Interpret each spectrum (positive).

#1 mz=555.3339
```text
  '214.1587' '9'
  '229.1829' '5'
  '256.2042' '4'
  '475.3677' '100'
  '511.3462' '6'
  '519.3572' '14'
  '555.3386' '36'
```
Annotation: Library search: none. Formula: undetermined. tR 538 s.

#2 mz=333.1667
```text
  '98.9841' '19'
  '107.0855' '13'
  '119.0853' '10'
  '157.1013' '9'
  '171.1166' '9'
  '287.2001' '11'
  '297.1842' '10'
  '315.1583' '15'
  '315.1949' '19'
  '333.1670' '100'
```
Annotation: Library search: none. Formula: undetermined. Fragments with one fitting formula: 171.1166 C13H15+, 157.1013 C12H13+, 119.0853 C9H11+, 107.0855 C8H11+. tR 556 s.

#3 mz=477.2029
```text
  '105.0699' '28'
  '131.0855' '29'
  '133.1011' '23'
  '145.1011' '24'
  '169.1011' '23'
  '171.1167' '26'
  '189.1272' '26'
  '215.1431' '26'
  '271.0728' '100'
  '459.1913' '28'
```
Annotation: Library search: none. Formula: undetermined. Fragments with one fitting formula: 171.1167 C13H15+, 169.1011 C13H13+, 131.0855 C10H11+, 105.0699 C8H9+. tR 532 s.

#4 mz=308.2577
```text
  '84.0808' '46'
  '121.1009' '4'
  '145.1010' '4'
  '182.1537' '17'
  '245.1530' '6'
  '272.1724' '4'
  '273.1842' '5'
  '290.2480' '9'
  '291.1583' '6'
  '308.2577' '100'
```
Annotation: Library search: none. Formula: undetermined. Fragments with one fitting formula: 121.1009 C9H13+, 84.0808 C5H10N+. Often a marker: 84.0808 (lysine or pipecolate immonium); isomers are possible. tR 538 s.

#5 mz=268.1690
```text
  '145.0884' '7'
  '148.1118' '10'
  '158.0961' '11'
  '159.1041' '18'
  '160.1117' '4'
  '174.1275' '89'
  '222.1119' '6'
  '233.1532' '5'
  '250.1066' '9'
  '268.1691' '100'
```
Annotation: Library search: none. Formula: undetermined. Fragments with one fitting formula: 174.1275 C12H16N+, 158.0961 C11H12N+, 148.1118 C10H14N+. tR 528 s.

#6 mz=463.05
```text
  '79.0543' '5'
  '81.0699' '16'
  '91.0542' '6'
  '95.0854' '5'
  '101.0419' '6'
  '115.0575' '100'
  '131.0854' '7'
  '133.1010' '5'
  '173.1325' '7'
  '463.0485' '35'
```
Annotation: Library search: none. Formula: undetermined. Fragments with one fitting formula: 173.1325 C13H17+, 131.0854 C10H11+, 95.0854 C7H11+, 91.0542 C7H7+, 81.0699 C6H9+, 79.0543 C6H7+. tR 568 s.

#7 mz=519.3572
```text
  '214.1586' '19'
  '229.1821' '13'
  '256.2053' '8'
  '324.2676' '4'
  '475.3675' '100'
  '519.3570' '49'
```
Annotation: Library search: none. Formula: undetermined. tR 526 s.

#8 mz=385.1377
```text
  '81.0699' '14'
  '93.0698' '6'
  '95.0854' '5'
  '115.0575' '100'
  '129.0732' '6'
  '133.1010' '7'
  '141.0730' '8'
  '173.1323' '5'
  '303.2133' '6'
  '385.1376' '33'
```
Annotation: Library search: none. Formula: undetermined. Fragments with one fitting formula: 93.0698 C7H9+, 81.0699 C6H9+. tR 527 s.

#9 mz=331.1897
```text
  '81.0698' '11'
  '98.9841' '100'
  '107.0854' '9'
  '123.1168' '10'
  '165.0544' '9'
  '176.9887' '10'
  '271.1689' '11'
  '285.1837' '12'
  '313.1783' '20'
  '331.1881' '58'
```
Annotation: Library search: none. Formula: undetermined. Fragments with one fitting formula: 123.1168 C9H15+, 107.0854 C8H11+, 81.0698 C6H9+. tR 558 s.

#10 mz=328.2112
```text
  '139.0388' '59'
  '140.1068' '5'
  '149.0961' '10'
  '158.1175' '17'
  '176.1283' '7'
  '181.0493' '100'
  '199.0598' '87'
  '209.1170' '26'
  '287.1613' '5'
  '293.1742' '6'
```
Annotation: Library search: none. Formula: undetermined. Fragments with one fitting formula: 158.1175 C8H16NO2+, 149.0961 C10H13O+. tR 549 s.

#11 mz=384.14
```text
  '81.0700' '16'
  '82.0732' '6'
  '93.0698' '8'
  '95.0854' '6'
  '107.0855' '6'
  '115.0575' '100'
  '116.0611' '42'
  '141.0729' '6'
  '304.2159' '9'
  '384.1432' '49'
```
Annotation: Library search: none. Formula: undetermined. Fragments with one fitting formula: 107.0855 C8H11+, 95.0854 C7H11+, 93.0698 C7H9+, 81.0700 C6H9+. tR 528 s.

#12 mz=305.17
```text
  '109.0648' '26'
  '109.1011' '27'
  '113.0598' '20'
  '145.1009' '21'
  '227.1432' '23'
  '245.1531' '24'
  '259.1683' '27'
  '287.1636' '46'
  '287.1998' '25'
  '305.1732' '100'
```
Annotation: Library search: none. Formula: undetermined. Fragments with one fitting formula: 113.0598 C6H9O2+, 109.1011 C8H13+, 109.0648 C7H9O+. tR 552 s.

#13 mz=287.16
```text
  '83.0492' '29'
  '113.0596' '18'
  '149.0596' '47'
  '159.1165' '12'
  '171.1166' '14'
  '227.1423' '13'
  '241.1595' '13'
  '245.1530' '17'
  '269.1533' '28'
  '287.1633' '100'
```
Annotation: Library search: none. Formula: undetermined. Fragments with one fitting formula: 159.1165 C12H15+, 83.0492 C5H7O+. tR 547 s.

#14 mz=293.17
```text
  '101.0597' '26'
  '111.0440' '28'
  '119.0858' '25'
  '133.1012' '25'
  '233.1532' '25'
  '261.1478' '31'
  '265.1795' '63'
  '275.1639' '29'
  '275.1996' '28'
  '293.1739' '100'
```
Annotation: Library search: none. Formula: undetermined. Fragments with one fitting formula: 119.0858 C9H11+. tR 563 s.

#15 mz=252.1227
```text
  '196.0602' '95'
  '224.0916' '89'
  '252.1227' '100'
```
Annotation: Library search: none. Formula: undetermined. tR 535 s.

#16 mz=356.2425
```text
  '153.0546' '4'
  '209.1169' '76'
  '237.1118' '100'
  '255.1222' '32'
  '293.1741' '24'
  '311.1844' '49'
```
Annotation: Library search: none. Formula: undetermined. tR 553 s.

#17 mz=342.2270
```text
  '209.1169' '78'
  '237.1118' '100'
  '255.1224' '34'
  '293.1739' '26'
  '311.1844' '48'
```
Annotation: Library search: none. Formula: undetermined. tR 554 s.

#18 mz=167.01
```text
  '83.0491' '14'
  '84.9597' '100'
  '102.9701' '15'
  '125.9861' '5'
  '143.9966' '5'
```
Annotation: Reads as calcium adduct ion (CaC3H8N2O2Na+). tR 544 s.

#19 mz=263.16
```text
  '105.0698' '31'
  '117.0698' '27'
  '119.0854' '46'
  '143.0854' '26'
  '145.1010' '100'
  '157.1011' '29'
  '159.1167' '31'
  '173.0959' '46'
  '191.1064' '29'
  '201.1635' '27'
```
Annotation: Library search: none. Formula: undetermined. tR 561 s.

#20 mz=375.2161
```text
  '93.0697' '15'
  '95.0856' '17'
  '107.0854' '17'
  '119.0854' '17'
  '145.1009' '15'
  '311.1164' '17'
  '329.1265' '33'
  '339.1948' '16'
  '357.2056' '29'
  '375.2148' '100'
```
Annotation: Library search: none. Formula: undetermined. Fragments with one fitting formula: 119.0854 C9H11+, 107.0854 C8H11+, 95.0856 C7H11+, 93.0697 C7H9+. tR 536 s.

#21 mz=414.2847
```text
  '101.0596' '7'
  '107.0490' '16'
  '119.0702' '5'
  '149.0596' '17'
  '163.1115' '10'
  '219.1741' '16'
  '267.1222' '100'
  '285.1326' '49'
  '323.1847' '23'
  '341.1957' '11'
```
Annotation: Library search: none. Formula: undetermined. tR 558 s.

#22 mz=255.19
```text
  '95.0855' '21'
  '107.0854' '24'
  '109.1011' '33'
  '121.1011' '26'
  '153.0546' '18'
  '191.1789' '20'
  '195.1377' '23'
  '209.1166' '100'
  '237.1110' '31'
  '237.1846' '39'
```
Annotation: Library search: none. Formula: undetermined. Fragments with one fitting formula: 121.1011 C9H13+, 109.1011 C8H13+, 107.0854 C8H11+, 95.0855 C7H11+. tR 555 s.

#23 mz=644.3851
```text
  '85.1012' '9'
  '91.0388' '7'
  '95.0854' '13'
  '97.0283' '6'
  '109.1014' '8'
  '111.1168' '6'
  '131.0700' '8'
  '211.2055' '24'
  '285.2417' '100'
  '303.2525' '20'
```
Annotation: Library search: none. Formula: undetermined. Fragments with one fitting formula: 111.1168 C8H15+, 109.1014 C8H13+, 95.0854 C7H11+, 91.0388 C3H7O3+, 85.1012 C6H13+. tR 567 s.

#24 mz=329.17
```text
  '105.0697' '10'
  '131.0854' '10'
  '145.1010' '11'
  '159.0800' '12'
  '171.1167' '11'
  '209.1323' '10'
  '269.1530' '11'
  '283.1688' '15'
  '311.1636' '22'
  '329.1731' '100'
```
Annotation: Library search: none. Formula: undetermined. Fragments with one fitting formula: 171.1167 C13H15+, 131.0854 C10H11+, 105.0697 C8H9+. tR 526 s.

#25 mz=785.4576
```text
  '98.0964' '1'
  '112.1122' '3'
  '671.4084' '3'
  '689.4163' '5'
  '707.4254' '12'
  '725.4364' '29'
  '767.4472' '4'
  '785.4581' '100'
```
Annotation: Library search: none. Formula: undetermined. Fragments with one fitting formula: 112.1122 C7H14N+. tR 548 s.

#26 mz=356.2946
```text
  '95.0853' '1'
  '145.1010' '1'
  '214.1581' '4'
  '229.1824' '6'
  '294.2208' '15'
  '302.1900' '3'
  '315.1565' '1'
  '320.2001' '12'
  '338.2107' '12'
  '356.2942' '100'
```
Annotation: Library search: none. Formula: undetermined. Fragments with one fitting formula: 95.0853 C7H11+. tR 542 s.

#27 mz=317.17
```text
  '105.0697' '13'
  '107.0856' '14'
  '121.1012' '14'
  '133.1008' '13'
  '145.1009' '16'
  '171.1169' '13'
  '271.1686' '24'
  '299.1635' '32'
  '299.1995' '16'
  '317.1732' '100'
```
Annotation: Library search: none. Formula: undetermined. Fragments with one fitting formula: 171.1169 C13H15+, 121.1012 C9H13+, 107.0856 C8H11+, 105.0697 C8H9+. tR 538 s.

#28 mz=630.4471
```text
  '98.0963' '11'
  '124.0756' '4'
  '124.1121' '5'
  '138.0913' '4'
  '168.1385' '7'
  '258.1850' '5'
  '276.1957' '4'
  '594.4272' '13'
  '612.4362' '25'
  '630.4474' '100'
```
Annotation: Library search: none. Formula: undetermined. Fragments with one fitting formula: 168.1385 C10H18NO+, 138.0913 C8H12NO+, 124.1121 C8H14N+, 98.0963 C6H12N+. tR 535 s.

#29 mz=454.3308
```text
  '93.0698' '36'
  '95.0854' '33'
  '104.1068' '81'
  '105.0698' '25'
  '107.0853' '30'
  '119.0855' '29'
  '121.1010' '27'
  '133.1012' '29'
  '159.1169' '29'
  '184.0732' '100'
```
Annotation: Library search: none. Formula: undetermined. Fragments with one fitting formula: 159.1169 C12H15+, 121.1010 C9H13+, 119.0855 C9H11+, 107.0853 C8H11+, 105.0698 C8H9+, 104.1068 C5H14NO+, 95.0854 C7H11+, 93.0698 C7H9+. Often a marker: 104.1068 (choline); isomers are possible. tR 559 s.

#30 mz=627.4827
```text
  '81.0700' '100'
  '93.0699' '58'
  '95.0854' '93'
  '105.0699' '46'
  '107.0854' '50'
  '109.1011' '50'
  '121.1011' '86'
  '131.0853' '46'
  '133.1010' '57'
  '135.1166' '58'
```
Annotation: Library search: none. Formula: undetermined. Fragments with one fitting formula: 135.1166 C10H15+, 131.0853 C10H11+, 121.1011 C9H13+, 109.1011 C8H13+, 107.0854 C8H11+, 105.0699 C8H9+, 95.0854 C7H11+, 93.0699 C7H9+, 81.0700 C6H9+. tR 564 s.

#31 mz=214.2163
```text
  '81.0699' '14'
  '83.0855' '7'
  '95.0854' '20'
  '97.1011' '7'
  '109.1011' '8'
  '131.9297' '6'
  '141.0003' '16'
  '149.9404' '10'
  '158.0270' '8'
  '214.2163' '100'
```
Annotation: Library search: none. Formula: undetermined. Fragments with one fitting formula: 97.1011 C7H13+, 83.0855 C6H11+. tR 533 s.

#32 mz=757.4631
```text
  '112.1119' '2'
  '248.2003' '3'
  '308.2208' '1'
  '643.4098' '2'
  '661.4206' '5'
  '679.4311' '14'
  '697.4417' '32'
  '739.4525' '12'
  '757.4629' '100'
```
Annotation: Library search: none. Formula: undetermined. Fragments with one fitting formula: 112.1119 C7H14N+. tR 565 s.

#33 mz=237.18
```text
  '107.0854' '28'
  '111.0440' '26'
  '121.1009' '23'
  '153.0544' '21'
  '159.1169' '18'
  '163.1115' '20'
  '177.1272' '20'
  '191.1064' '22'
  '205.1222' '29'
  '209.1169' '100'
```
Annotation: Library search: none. Formula: undetermined. tR 555 s.

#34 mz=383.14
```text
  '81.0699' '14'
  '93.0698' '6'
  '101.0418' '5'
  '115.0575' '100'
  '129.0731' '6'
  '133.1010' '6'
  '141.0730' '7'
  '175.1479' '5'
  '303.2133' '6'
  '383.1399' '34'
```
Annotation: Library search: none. Formula: undetermined. Fragments with one fitting formula: 93.0698 C7H9+, 81.0699 C6H9+. tR 528 s.
